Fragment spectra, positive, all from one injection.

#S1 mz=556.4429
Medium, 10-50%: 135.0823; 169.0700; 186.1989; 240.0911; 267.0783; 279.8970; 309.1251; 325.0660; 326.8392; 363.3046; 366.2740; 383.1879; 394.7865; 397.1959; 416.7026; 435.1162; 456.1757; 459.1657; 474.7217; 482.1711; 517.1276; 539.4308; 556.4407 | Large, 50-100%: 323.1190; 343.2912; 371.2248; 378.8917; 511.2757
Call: Tentative composition C28H62NO9+. A better scan would help confirm this. Much of the strong signal is not assigned to this ion. RT = 6.7 min

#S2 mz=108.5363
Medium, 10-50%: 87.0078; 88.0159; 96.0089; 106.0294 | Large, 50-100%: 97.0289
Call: No confident match or formula. RT = 3.3 min

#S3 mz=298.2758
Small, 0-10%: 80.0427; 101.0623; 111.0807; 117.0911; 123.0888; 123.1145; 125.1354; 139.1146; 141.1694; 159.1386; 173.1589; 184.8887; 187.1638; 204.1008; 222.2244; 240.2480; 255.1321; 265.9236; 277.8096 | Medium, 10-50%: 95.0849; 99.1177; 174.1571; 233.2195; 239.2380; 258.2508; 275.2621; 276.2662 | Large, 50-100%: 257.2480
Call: Peaks explained: 257.2480 C16H33O2+, 239.2380 C16H31O+, 95.0849 C7H11+. Tentative composition C18H36NO2+. Estimated probability 0.87. RT = 7.8 min

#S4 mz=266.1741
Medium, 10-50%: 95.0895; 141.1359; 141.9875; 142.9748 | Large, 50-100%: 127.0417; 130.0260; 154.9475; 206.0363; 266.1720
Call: Composition C13H25NNaO3+; not identified further. Another ion of the same compound would help confirm this. RT = 4.2 min

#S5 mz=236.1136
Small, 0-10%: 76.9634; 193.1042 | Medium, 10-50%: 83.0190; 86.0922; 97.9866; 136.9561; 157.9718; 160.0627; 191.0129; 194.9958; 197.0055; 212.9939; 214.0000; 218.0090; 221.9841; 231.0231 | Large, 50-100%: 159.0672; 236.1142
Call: Tentative composition C9H18NO6+. A better scan would help confirm this. Much of the strong signal is not assigned to this ion. RT = 3.1 min

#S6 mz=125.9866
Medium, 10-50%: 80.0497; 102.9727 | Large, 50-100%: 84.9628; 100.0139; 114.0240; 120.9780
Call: Likely inorganic or metal-containing ion. Estimated probability 0.80. RT = 3.8 min

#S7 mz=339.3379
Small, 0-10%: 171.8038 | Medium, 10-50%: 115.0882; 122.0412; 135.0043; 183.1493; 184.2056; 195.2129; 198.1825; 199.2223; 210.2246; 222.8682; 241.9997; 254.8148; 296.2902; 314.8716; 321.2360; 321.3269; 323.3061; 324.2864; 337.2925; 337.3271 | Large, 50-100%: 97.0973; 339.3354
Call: Neutral losses: H2O to 321.3269. Small ions: 115.0882 C5H11N2O+. RT = 7.7 min

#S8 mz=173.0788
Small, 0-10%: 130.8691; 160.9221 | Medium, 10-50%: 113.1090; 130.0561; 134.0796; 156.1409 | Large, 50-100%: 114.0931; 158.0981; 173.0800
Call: Unassigned. RT = 9.3 min

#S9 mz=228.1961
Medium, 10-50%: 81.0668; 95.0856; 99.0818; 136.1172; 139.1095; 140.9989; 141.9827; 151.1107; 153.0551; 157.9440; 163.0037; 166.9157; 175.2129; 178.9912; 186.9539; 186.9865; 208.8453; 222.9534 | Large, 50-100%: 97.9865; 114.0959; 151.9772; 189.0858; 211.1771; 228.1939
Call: Small ions: 99.0818 C6H11O+, 95.0856 C7H11+. RT = 4.5 min

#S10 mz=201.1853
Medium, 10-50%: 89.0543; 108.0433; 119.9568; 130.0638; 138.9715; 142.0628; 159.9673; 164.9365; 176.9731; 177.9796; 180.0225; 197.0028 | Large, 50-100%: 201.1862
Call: Tentative composition C12H25O2+. A better scan would help confirm this. Much of the strong signal is not assigned to this ion. RT = 6.4 min

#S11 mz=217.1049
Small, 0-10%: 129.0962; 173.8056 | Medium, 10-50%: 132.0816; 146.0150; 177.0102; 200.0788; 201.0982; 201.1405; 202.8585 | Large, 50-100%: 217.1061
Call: Neutral losses: NH3 to 200.0788. RT = 8.0 min

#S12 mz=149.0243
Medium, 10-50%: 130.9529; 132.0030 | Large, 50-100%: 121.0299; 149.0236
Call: Neutral losses: CO to 121.0299. Tentative composition C8H5O3+. Estimated probability 0.73. RT = 4.8 min

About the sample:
MS platform: maXis
Run details: run type: blank; method: C18 reversed-phase, positive mode, maXis
Study: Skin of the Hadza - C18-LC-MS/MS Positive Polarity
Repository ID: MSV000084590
